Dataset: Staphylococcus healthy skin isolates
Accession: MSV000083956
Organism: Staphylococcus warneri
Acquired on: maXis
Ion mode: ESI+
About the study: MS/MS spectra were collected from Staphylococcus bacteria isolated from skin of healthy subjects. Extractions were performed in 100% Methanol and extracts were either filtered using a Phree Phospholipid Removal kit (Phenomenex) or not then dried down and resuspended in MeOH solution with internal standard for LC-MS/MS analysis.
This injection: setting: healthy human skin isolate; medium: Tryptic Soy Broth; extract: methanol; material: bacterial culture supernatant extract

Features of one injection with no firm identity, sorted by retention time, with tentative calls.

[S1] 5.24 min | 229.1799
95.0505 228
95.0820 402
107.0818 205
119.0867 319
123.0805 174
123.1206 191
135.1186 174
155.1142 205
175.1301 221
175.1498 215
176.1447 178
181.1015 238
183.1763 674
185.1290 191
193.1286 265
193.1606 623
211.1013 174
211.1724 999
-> Best ion formula, uncertain: C13H25O3+.

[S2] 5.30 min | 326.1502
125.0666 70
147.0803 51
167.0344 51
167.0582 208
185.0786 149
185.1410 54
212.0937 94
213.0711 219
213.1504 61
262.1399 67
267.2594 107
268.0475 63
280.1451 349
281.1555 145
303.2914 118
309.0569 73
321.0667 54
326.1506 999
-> Ion C18H20N3O3+, likely [M+H]+ of C18H19N3O3; structure open. A better scan would help confirm this.
Peak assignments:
m/z 147.0803 C10H11O+
m/z 213.0711 C17H9+
m/z 280.1451 C17H18N3O+ loss of CH2O2
m/z 326.1506 C18H20N3O3+ precursor

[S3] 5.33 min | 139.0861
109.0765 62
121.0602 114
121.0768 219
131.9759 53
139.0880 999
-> Ion C7H11N2O+, likely [M+H]+ of C7H10N2O; structure open.
Peak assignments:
m/z 109.0765 C6H9N2+ loss of CH2O
m/z 121.0768 C7H9N2+ loss of H2O
m/z 139.0880 C7H11N2O+ precursor
Possible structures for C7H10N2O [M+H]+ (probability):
[2-(1H-imidazol-2-yl)cyclopropyl]methanol, OCC1CC1c1ncc[nH]1: 0.22
[2-(methylamino)-3-pyridinyl]methanol, CNc1ncccc1CO: 0.10
(5-ethenyl-1-methylimidazol-2-yl)methanol, C=Cc1cnc(CO)n1C: 0.09
none of these: 0.59

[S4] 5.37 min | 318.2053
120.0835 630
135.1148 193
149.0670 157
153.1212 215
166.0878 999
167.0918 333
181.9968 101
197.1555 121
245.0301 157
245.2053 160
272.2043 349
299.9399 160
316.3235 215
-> Composition C19H28NO3+; not identified further.

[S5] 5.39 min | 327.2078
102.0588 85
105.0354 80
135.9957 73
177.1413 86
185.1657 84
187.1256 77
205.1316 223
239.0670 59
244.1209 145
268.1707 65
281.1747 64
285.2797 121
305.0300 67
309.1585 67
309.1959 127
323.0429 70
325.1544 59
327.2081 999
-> Losses from the precursor: H2O to 309.1959. Formula candidates: C17H31N2O2S+, score 0.18.

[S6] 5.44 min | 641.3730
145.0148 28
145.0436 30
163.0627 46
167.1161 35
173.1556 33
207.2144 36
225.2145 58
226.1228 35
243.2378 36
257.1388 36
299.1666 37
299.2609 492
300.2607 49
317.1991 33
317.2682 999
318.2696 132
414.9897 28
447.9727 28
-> Ion C30H57O14+, likely [M+H]+ of C30H56O14; structure open. Likely class: Glycerolipids.
Peak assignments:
m/z 299.2609 C18H35O3+
m/z 317.2682 C18H37O4+

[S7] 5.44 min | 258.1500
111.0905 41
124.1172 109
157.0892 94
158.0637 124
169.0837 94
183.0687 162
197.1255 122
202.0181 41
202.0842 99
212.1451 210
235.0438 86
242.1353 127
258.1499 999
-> Best ion formula, uncertain: C16H20NO2+. A better scan would help confirm this.

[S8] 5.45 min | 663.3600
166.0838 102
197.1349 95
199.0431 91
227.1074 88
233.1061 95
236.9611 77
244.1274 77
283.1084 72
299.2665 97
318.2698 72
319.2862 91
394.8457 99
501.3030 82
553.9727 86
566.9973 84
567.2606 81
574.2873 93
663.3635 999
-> Best ion formula, uncertain: C30H56NaO14+.
Peak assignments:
m/z 199.0431 C5H11O8+
m/z 227.1074 C15H15O2+
m/z 319.2862 C18H39O4+
m/z 501.3030 C24H46NaO9+

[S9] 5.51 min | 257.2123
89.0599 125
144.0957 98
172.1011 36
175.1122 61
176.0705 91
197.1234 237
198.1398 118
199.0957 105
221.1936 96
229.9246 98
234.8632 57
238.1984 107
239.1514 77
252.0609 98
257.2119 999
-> Best ion formula, uncertain: C15H29O3+. A better scan would help confirm this.

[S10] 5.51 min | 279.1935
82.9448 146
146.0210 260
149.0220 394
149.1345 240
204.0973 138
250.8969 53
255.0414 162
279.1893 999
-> Best ion formula, uncertain: C15H28NaO3+. Another ion of the same compound would help confirm this.

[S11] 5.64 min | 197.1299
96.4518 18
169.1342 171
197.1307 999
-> Ion C10H17N2O2+, likely [M+H]+ of C10H16N2O2; structure open. A better scan would help confirm this.
Peak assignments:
m/z 169.1342 C9H17N2O+ loss of CO

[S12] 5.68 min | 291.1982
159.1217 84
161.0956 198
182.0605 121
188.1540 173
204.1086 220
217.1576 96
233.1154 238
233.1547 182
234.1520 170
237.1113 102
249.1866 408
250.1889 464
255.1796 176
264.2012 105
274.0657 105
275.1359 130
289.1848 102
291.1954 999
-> Composition C18H27O3+; not identified further. A better scan would help confirm this.

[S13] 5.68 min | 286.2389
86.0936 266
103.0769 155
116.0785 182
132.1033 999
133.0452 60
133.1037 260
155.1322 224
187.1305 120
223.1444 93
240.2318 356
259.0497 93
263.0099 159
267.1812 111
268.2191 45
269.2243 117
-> Losses from the precursor: CH2O2 to 240.2318. Formula candidates: C16H32NO3+, score 0.57. Top candidate: [M+H]+ of C16H31NO3. If C16H32NO3+: peaks explained: 240.2318 C15H30NO+, 187.1305 C10H19O3+, 132.1033 C6H14NO2+, 103.0769 C5H11O2+. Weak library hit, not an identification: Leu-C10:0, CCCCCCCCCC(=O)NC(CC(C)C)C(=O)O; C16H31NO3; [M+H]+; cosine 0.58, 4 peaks.

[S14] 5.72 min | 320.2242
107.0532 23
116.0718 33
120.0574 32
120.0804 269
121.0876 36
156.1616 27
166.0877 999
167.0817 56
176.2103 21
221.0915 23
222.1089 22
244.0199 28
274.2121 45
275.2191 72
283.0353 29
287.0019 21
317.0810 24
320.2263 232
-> Ion C19H30NO3+, likely [M+H]+ of C19H29NO3; structure open. Likely class: Carboxylic acids and derivatives. A better scan would help confirm this.
Peak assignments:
m/z 120.0804 C8H10N+
m/z 166.0877 C9H12NO2+
Possible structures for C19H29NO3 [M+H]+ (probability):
Phe-C10:0, CCCCCCCCCC(=O)NC(Cc1ccccc1)C(=O)O: 0.30
none of these: 0.70

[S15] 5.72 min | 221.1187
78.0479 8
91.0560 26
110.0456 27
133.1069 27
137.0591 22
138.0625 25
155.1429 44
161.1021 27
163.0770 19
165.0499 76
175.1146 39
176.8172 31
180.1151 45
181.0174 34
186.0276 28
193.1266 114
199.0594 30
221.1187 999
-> Composition C13H17O3+; not identified further. A better scan would help confirm this.

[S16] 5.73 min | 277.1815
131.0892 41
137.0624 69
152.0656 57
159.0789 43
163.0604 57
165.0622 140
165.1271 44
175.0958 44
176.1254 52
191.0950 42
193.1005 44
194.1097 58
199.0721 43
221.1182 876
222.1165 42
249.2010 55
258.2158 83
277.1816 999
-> Best ion formula, uncertain: C17H25O3+. A better scan would help confirm this.
Peak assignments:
m/z 159.0789 C11H11O+
m/z 165.1271 C11H17O+
m/z 193.1005 C15H13+ loss of C2H12O3
m/z 221.1182 C13H17O3+ loss of C4H8
m/z 277.1816 C17H25O3+ precursor

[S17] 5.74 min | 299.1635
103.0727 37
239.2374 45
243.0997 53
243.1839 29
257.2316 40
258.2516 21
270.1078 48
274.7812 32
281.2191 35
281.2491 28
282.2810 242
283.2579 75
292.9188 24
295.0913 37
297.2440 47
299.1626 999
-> Best ion formula, uncertain: C17H24NaO3+. Another ion of the same compound would help confirm this.

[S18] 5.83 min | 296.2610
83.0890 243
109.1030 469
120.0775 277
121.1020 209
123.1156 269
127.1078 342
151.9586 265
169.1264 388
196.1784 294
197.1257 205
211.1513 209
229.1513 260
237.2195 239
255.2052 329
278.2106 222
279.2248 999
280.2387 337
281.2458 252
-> Best ion formula, uncertain: C18H34NO2+. A better scan would help confirm this. Some main peaks are unassigned, so the spectrum may be mixed.

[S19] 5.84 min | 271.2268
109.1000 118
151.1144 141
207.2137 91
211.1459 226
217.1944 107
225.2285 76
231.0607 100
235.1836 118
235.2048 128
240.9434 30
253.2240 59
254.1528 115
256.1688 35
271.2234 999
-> Best ion formula, uncertain: C16H31O3+. A better scan would help confirm this.

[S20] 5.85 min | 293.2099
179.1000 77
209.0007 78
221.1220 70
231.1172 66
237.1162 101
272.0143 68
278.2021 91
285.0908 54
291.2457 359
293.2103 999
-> Best ion formula, uncertain: C18H29O3+. A better scan would help confirm this.

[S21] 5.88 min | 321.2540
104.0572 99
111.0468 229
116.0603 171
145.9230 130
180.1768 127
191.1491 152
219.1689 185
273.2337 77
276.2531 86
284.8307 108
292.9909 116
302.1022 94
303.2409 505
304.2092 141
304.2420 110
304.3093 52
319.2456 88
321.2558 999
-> Best ion formula, uncertain: C19H33N2O2+. A better scan would help confirm this.

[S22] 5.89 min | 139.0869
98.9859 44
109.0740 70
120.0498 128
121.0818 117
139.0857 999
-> Best ion formula, uncertain: C7H11N2O+. A better scan would help confirm this.

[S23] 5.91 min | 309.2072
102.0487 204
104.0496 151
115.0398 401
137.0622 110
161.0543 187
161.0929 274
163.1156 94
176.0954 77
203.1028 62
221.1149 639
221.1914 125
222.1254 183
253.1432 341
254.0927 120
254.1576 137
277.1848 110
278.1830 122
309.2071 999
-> Best ion formula, uncertain: C18H29O4+. A better scan would help confirm this.
Peak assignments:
m/z 115.0398 C5H7O3+
m/z 221.1149 C13H17O3+ loss of C5H12O
m/z 221.1914 C15H25O+ loss of C3H4O3
m/z 253.1432 C14H21O4+ loss of C4H8
m/z 309.2071 C18H29O4+ precursor

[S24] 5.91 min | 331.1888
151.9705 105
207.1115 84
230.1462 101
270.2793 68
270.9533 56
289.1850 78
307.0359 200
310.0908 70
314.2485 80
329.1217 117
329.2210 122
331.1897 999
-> Best ion formula, uncertain: C18H28NaO4+. Another ion of the same compound would help confirm this.

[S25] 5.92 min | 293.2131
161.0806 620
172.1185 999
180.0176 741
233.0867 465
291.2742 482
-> Best ion formula, uncertain: C18H29O3+. A better scan would help confirm this.
